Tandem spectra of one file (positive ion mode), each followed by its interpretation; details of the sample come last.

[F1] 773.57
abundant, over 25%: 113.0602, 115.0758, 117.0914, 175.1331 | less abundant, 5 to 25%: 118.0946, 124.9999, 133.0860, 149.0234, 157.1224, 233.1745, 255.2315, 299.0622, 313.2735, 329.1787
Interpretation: Low-mass fragments fit 117.0914 C6H13O2+, 115.0758 C6H11O2+, 113.0602 C6H9O2+. RT 33.6 min.

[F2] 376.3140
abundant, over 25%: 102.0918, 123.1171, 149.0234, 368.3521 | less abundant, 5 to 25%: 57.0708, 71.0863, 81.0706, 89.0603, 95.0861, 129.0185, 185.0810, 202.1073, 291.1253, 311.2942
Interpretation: Low-mass fragments fit 123.1171 C9H15+, 102.0918 C5H12NO+, 95.0861 C7H11+, 89.0603 C4H9O2+, 81.0706 C6H9+, 71.0863 C5H11+. RT 33.6 min.

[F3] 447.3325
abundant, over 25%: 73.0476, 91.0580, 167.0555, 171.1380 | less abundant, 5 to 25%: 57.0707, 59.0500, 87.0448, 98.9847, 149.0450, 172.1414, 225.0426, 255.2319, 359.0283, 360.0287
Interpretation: Low-mass fragments fit 87.0448 C4H7O2+, 59.0500 C3H7O+. RT 33.6 min.

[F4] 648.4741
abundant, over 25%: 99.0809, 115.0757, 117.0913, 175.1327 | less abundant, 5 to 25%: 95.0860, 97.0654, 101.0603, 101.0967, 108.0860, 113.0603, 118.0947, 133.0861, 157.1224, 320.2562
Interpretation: Low-mass fragments fit 117.0913 C6H13O2+, 115.0757 C6H11O2+, 113.0603 C6H9O2+, 101.0967 C6H13O+, 101.0603 C5H9O2+, 99.0809 C6H11O+, 97.0654 C6H9O+, 95.0860 C7H11+. RT 33.5 min.

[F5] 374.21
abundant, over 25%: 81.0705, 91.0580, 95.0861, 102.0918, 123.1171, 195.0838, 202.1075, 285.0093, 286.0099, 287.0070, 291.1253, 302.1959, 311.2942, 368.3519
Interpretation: Low-mass fragments fit 123.1171 C9H15+, 102.0918 C5H12NO+, 95.0861 C7H11+, 81.0705 C6H9+. RT 33.6 min.

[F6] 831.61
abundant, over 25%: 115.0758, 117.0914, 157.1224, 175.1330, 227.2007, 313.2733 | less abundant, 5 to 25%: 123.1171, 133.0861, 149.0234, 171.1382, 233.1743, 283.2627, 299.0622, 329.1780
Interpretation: Low-mass fragments fit 123.1171 C9H15+, 117.0914 C6H13O2+, 115.0758 C6H11O2+. RT 33.6 min.

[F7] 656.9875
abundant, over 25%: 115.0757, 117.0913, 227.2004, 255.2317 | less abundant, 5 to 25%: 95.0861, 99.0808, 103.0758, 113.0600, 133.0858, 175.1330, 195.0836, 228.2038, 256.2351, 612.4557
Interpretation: Low-mass fragments fit 117.0913 C6H13O2+, 115.0757 C6H11O2+, 113.0600 C6H9O2+, 103.0758 C5H11O2+, 99.0808 C6H11O+, 95.0861 C7H11+. RT 33.6 min.

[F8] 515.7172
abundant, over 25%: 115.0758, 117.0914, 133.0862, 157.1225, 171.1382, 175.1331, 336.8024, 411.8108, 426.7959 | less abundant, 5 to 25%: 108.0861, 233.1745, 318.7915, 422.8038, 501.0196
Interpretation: Low-mass fragments fit 117.0914 C6H13O2+, 115.0758 C6H11O2+. RT 33.5 min.

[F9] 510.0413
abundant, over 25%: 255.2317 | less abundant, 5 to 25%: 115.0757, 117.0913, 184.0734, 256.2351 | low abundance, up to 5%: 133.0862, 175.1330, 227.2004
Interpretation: Low-mass fragments fit 117.0913 C6H13O2+, 115.0757 C6H11O2+. RT 33.5 min.

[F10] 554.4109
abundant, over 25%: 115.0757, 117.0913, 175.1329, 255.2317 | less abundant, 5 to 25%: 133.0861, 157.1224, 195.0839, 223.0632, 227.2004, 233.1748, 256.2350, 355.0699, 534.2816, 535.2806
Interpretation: Low-mass fragments fit 117.0913 C6H13O2+, 115.0757 C6H11O2+. RT 33.6 min.

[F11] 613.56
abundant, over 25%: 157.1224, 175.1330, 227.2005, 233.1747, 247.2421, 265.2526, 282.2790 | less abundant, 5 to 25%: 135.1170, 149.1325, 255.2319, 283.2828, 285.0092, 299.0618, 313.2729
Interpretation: Low-mass fragments fit 135.1170 C10H15+. RT 33.5 min.

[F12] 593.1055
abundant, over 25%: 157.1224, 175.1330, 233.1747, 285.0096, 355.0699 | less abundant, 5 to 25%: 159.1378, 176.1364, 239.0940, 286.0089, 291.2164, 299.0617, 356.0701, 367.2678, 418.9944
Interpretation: Likely siloxane background ion. RT 33.5 min.

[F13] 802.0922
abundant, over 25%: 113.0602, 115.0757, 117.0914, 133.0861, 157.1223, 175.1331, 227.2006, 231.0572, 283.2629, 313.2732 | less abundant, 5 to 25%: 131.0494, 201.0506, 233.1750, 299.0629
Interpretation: Low-mass fragments fit 131.0494 C9H7O+, 117.0914 C6H13O2+, 115.0757 C6H11O2+, 113.0602 C6H9O2+. RT 33.7 min.

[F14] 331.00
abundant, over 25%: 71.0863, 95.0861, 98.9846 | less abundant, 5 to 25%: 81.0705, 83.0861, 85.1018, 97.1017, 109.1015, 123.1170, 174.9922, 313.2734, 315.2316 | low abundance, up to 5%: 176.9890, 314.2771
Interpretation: Low-mass fragments fit 123.1170 C9H15+, 109.1015 C8H13+, 97.1017 C7H13+, 95.0861 C7H11+, 85.1018 C6H13+, 83.0861 C6H11+, 81.0705 C6H9+, 71.0863 C5H11+. RT 33.5 min.

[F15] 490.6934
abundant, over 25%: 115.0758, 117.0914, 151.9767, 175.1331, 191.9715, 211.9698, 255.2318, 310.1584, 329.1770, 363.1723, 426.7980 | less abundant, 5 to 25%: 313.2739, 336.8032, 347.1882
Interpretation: Low-mass fragments fit 117.0914 C6H13O2+, 115.0758 C6H11O2+. RT 33.5 min.

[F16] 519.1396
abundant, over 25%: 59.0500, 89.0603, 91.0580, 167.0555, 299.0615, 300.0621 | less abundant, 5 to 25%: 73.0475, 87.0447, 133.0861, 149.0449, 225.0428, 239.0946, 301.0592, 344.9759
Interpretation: Likely siloxane background ion. RT 33.6 min.

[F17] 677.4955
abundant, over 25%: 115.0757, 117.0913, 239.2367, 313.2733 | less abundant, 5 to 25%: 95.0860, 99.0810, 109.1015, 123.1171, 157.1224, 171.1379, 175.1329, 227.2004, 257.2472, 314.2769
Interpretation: Low-mass fragments fit 123.1171 C9H15+, 117.0913 C6H13O2+, 115.0757 C6H11O2+, 109.1015 C8H13+, 99.0810 C6H11O+, 95.0860 C7H11+. RT 33.5 min.

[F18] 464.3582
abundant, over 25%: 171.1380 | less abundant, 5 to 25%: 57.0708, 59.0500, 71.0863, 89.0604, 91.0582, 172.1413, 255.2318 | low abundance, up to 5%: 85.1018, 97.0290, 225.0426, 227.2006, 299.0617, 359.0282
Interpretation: Low-mass fragments fit 89.0604 C4H9O2+, 71.0863 C5H11+. RT 33.6 min.

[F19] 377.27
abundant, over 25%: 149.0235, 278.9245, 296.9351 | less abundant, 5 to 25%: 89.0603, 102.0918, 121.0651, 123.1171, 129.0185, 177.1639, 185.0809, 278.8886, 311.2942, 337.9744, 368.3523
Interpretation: Low-mass fragments fit 123.1171 C9H15+, 121.0651 C8H9O+, 102.0918 C5H12NO+, 89.0603 C4H9O2+. Commonly read as 89.0603 (polyethylene glycol unit), though other structures fit. RT 33.7 min.

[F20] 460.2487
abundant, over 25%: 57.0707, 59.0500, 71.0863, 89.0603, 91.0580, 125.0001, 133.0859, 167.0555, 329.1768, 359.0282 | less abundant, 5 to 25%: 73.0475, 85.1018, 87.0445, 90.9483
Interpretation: Low-mass fragments fit 89.0603 C4H9O2+, 87.0445 C4H7O2+, 85.1018 C6H13+, 71.0863 C5H11+, 59.0500 C3H7O+. Commonly read as 89.0603 (polyethylene glycol unit), though other structures fit. RT 33.8 min.

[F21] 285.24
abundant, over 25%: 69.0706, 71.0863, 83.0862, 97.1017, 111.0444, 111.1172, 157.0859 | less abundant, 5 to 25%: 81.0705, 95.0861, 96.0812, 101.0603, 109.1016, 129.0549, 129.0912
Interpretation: Low-mass fragments fit 83.0862 C6H11+, 81.0705 C6H9+, 71.0863 C5H11+, 69.0706 C5H9+. RT 33.6 min.

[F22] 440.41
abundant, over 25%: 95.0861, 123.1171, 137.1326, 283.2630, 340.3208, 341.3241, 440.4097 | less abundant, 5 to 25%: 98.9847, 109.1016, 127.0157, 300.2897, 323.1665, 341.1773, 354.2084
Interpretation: Low-mass fragments fit 123.1171 C9H15+, 109.1016 C8H13+, 95.0861 C7H11+. RT 33.7 min.

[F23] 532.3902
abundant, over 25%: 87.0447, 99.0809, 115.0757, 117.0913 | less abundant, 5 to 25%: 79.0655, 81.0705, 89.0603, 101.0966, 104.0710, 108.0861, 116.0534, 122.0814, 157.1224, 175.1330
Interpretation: Low-mass fragments fit 122.0814 C4H12NO3+, 117.0913 C6H13O2+, 115.0757 C6H11O2+, 104.0710 C4H10NO2+, 101.0966 C6H13O+, 99.0809 C6H11O+, 89.0603 C4H9O2+, 87.0447 C4H7O2+. Commonly read as 89.0603 (polyethylene glycol unit), though other structures fit. RT 33.5 min.

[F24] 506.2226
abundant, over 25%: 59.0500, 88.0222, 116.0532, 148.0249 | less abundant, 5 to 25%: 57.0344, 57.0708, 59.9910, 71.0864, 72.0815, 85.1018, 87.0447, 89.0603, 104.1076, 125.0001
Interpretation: Low-mass fragments fit 104.1076 C5H14NO+, 89.0603 C4H9O2+, 87.0447 C4H7O2+, 85.1018 C6H13+, 72.0815 C4H10N+, 71.0864 C5H11+, 59.0500 C3H7O+. Commonly read as 89.0603 (polyethylene glycol unit), though other structures fit. RT 33.7 min.

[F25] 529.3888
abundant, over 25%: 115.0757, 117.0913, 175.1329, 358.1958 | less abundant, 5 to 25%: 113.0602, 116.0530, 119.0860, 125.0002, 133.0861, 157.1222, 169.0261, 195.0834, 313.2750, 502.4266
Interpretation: Low-mass fragments fit 119.0860 C9H11+, 117.0913 C6H13O2+, 115.0757 C6H11O2+, 113.0602 C6H9O2+. RT 33.8 min.

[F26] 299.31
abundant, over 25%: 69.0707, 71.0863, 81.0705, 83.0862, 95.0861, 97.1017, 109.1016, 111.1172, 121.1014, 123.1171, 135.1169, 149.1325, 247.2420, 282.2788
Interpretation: Low-mass fragments fit 97.1017 C7H13+, 95.0861 C7H11+, 83.0862 C6H11+, 81.0705 C6H9+, 71.0863 C5H11+, 69.0707 C5H9+. RT 33.8 min.

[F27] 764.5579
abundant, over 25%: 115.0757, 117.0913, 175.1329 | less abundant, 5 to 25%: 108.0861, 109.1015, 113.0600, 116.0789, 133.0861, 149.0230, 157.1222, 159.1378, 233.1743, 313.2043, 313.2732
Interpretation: Low-mass fragments fit 117.0913 C6H13O2+, 115.0757 C6H11O2+, 113.0600 C6H9O2+, 109.1015 C8H13+. RT 33.5 min.

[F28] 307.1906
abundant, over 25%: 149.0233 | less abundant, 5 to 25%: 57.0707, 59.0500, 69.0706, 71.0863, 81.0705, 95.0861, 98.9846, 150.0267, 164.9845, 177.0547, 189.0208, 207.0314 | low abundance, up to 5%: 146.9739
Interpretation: Low-mass fragments fit 95.0861 C7H11+, 81.0705 C6H9+, 71.0863 C5H11+, 69.0706 C5H9+, 59.0500 C3H7O+. RT 33.7 min.

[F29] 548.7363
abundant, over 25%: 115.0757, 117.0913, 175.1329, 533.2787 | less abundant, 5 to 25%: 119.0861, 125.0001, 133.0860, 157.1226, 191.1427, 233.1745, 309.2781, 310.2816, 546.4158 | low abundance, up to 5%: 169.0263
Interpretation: Low-mass fragments fit 119.0861 C9H11+, 117.0913 C6H13O2+, 115.0757 C6H11O2+. RT 33.5 min.

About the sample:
Organism: Theonella swinhoei
MS platform: Q Exactive
Sample: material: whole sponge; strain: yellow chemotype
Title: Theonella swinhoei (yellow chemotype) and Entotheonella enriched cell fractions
